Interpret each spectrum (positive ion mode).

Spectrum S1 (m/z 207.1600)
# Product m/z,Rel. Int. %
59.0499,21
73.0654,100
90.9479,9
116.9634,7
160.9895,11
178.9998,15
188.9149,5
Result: Formula candidates: C10H23O4+ (42% of fragment height). Low-mass fragments fit 73.0654 C4H9O+, 59.0499 C3H7O+. Retention 360 s.

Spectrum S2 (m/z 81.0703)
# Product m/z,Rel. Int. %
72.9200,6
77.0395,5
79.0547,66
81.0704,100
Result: The ion is C6H9+. A better scan would help confirm this. Retention 360 s.

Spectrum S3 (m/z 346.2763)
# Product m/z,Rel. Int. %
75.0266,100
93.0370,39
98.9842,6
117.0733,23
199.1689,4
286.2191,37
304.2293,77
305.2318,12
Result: Formula candidates: C19H40NO2S+ (81% of fragment height). Precursor loses C3H6 to 304.2293. Retention 360 s.

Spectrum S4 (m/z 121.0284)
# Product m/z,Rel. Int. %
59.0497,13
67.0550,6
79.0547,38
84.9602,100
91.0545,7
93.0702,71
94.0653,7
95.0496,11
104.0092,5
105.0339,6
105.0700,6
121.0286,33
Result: Best ion formula, uncertain: C7H5O2+. A better scan would help confirm this. Much of the strong signal is not assigned to this ion. Retention 360 s.

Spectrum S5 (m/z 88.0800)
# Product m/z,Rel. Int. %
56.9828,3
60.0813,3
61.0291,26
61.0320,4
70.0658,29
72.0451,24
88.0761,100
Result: No confident match or formula. Retention 361 s.

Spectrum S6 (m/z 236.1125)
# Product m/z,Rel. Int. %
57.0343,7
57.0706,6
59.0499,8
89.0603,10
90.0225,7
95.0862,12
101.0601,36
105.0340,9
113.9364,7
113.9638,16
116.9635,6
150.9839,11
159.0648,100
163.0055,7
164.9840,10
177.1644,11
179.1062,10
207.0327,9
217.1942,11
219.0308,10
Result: [M+NH4]+ of C9H14O6; best candidate, uncertain: triacetin, CC(=O)OCC(COC(C)=O)OC(C)=O. (p = 0.56). Retention 362 s.
Peak formulas, by exact mass: 57.0343: C3H5O+ (loss of C6H13NO5); 57.0706: C4H9+ (loss of C5H9NO6); 59.0499: C3H7O+ (loss of C6H11NO5); 89.0603: C4H9O2+ (loss of C5H9NO4); 95.0862: C7H11+ (loss of C2H7NO6); 101.0601: C5H9O2+ (loss of C4H9NO4); 105.0340: C7H5O+ (loss of C2H13NO5); 159.0648: C7H11O4+ (loss of C2H7NO2)
Chance of each structure for C9H14O6 [M+NH4]+: triacetin, CC(=O)OCC(COC(C)=O)OC(C)=O: 56%; 1,1-diacetyloxypropan-2-yl acetate, CC(=O)OC(C)C(OC(C)=O)OC(C)=O: 8%; other: 36%

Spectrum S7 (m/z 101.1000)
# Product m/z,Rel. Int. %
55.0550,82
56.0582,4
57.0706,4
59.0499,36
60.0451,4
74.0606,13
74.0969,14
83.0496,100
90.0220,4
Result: Not annotated. Retention 362 s.

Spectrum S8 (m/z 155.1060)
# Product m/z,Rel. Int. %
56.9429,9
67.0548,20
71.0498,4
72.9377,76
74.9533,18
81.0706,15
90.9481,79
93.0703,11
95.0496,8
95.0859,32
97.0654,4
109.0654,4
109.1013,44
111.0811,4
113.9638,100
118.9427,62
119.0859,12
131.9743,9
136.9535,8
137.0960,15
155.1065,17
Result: Likely formula C9H14O2 ([M+H]+, ion C9H15O2+). Much of the strong signal is not assigned to this ion. Retention 363 s.

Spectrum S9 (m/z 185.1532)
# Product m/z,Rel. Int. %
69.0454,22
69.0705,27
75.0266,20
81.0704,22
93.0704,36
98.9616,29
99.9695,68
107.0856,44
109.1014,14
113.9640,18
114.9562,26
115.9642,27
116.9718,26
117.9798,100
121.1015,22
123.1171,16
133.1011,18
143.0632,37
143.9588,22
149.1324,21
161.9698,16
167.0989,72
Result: Likely formula C11H20O2 ([M+H]+, ion C11H21O2+). Much of the strong signal is not assigned to this ion. Retention 364 s.

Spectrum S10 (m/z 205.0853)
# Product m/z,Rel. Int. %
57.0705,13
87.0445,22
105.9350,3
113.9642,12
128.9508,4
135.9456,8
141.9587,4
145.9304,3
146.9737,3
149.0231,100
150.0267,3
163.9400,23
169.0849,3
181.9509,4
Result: Best ion formula, uncertain: C12H13O3+. The call may need more than this one scan. (p = 0.84). Retention 365 s.
Peak formulas, by exact mass: 57.0705: C4H9+ (loss of C8H4O3); 87.0445: C4H7O2+ (loss of C8H6O); 149.0231: C8H5O3+ (loss of C4H8)
Chance of each structure for C12H14O4 [M+H-H2O]+: Monobutyl phthalate, CCCCOC(=O)c1ccccc1C(=O)O: 48%; other: 52%

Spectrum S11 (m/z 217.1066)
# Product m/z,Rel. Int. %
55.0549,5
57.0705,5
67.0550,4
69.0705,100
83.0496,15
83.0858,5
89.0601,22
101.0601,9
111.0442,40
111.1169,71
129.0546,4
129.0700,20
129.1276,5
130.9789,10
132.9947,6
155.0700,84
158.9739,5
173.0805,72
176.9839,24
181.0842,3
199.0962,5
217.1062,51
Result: Likely formula C10H16O5 ([M+H]+, ion C10H17O5+). (p = 0.88). Retention 366 s.
Peak formulas, by exact mass: 55.0549: C4H7+ (loss of C6H10O5); 57.0705: C4H9+ (loss of C6H8O5); 69.0705: C5H9+ (loss of C5H8O5); 83.0496: C5H7O+ (loss of C5H10O4); 83.0858: C6H11+ (loss of C4H6O5); 89.0601: C4H9O2+ (loss of C6H8O3); 101.0601: C5H9O2+ (loss of C5H8O3); 111.0442: C6H7O2+ (loss of C4H10O3); 111.1169: C8H15+ (loss of C2H2O5); 129.0546: C6H9O3+ (loss of C4H8O2); 129.1276: C8H17O+ (loss of C2O4); 155.0700: C8H11O3+ (loss of C2H6O2); 173.0805: C8H13O4+ (loss of C2H4O); 199.0962: C10H15O4+ (loss of H2O); 217.1062: C10H17O5+ precursor
Chance of each structure: Lactone G (AA-DEG), O=C1CCCCC(=O)OCCOCCO1 as [M+H]+: 30%; bis(2-hydroxyethyl) hexanedioate, O=C(CCCCC(=O)OCCO)OCCO as [M+H-H2O]+: 10%; 6-[2-(2-hydroxyethoxy)ethoxy]-6-oxohexanoic acid, O=C(O)CCCCC(=O)OCCOCCO as [M+H-H2O]+: 3%; other: 57%

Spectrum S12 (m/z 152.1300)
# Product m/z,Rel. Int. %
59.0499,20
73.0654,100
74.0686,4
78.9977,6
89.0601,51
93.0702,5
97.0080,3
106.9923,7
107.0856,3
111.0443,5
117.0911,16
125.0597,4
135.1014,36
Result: Not annotated. Retention 369 s.

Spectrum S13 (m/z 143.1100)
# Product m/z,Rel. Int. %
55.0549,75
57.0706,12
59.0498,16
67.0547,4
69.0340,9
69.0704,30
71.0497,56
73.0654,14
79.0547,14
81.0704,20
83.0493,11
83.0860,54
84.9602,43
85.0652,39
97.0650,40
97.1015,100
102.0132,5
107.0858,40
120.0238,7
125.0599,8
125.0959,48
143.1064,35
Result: No confident match or formula. Retention 369 s.

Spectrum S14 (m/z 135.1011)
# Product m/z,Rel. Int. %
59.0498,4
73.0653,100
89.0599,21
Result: Likely 2-(2-Ethoxyethoxy)ethanol, CCOCCOCCO (C6H14O3, [M+H]+). Likely class: Organooxygen compounds. (p = 0.80). Retention 370 s.
Peak formulas, by exact mass: 73.0653: C4H9O+ (piece *CCOCC); 89.0599: C4H9O2+ (loss of C2H6O)
Chance of each structure for C6H14O3 [M+H]+: 2-(2-Ethoxyethoxy)ethanol, CCOCCOCCO: 80%; other: 20%

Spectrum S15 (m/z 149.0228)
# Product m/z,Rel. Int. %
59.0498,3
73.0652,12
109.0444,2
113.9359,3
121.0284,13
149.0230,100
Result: The ion is C8H5O3+. Retention 370 s.

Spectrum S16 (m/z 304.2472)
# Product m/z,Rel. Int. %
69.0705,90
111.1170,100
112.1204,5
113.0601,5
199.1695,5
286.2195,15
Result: Likely 2,2,4-Trimethyl-1,3-pentadienol diisobutyrate, CC(C)C(=O)OCC(C)(C)C(OC(=O)C(C)C)C(C)C (C16H30O4, [M+NH4]+). Likely class: Carboxylic acids and derivatives. (p = 0.88). Retention 370 s.
Peak formulas, by exact mass: 69.0705: C5H9+; 111.1170: C8H15+ (loss of C8H19NO4); 113.0601: C6H9O2+ (loss of C10H25NO2); 199.1695: C12H23O2+ (loss of C4H11NO2)
Chance of each structure for C16H30O4 [M+NH4]+: 2,2,4-Trimethyl-1,3-pentadienol diisobutyrate, CC(C)C(=O)OCC(C)(C)C(OC(=O)C(C)C)C(C)C: 88%; other: 12%

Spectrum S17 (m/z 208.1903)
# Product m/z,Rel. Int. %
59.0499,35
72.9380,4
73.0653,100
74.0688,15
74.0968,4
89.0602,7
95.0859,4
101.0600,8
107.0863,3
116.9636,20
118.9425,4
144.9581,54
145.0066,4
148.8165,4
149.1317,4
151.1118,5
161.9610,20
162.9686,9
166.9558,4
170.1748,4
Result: Likely formula C10H22O3 ([M+NH4]+, ion C10H26NO3+). A better scan would help confirm this. (p = 0.77). Retention 370 s.
Peak formulas, by exact mass: 59.0499: C3H7O+ (loss of C7H19NO2); 73.0653: C4H9O+ (loss of C6H17NO2); 89.0602: C4H9O2+ (loss of C6H17NO); 101.0600: C5H9O2+ (loss of C5H17NO)

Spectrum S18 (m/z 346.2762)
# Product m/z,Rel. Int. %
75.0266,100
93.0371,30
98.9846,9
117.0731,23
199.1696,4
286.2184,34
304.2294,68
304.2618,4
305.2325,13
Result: Formula candidates: C19H40NO2S+ (71% of fragment height). Precursor loses C3H6 to 304.2294. Retention 371 s.

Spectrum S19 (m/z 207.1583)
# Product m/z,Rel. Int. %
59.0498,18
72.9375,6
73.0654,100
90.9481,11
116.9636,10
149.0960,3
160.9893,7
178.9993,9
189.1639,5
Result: Likely formula C10H22O4 ([M+H]+, ion C10H23O4+). Likely class: Organooxygen compounds. A better scan would help confirm this. (p = 0.91). Retention 372 s.
Peak formulas, by exact mass: 59.0498: C3H7O+ (loss of C7H16O3); 73.0654: C4H9O+ (loss of C6H14O3)
Chance of each structure for C10H22O4 [M+H]+: COCC(C)OCC(C)OCC(C)O: 38%; 2-[2-(2-methoxypropoxy)propoxy]propan-1-ol, COC(C)COC(C)COC(C)CO: 7%; 1-[2-(2-methoxypropoxy)propoxy]propan-2-ol, COC(C)COC(C)COCC(C)O: 3%; 1-[2-(1-methoxypropan-2-yloxy)propoxy]propan-2-ol, COCC(C)OC(C)COCC(C)O: 3%; 1-[1-(2-methoxypropoxy)propan-2-yloxy]propan-2-ol, COC(C)COCC(C)OCC(C)O: 3%; other: 46%

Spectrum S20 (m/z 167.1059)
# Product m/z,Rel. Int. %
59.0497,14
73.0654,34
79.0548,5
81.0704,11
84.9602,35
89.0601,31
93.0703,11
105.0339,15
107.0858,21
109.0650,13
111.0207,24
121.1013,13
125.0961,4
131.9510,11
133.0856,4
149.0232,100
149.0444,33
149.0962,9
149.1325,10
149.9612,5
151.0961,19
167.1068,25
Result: Likely formula C10H14O2 ([M+H]+, ion C10H15O2+). Much of the strong signal is not assigned to this ion. Retention 372 s.

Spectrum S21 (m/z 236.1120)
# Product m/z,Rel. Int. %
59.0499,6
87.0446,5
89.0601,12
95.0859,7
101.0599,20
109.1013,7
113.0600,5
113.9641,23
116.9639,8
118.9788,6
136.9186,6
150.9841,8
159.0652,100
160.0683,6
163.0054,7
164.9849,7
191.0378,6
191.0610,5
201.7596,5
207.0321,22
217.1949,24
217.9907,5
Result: [M+NH4]+ of C9H14O6; best candidate, uncertain: triacetin, CC(=O)OCC(COC(C)=O)OC(C)=O. (p = 0.55). Retention 372 s.
Peak formulas, by exact mass: 59.0499: C3H7O+ (loss of C6H11NO5); 87.0446: C4H7O2+ (loss of C5H11NO4); 89.0601: C4H9O2+ (loss of C5H9NO4); 95.0859: C7H11+ (loss of C2H7NO6); 101.0599: C5H9O2+ (loss of C4H9NO4); 109.1013: C8H13+ (loss of CH5NO6); 113.0600: C6H9O2+ (loss of C3H9NO4); 159.0652: C7H11O4+ (loss of C2H7NO2)
Chance of each structure for C9H14O6 [M+NH4]+: triacetin, CC(=O)OCC(COC(C)=O)OC(C)=O: 55%; 1,1-diacetyloxypropan-2-yl acetate, CC(=O)OC(C)C(OC(C)=O)OC(C)=O: 8%; other: 37%

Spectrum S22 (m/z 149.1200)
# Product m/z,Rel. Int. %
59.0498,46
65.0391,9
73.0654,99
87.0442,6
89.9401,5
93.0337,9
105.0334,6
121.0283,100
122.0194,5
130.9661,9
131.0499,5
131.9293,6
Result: No annotation. Retention 373 s.

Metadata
Organisms in the study include: Bacteria, Fungi
Acquired on: Q Exactive Plus
Run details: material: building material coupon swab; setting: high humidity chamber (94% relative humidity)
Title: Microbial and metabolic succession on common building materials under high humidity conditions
Keywords: metabolomics, built environment
MassIVE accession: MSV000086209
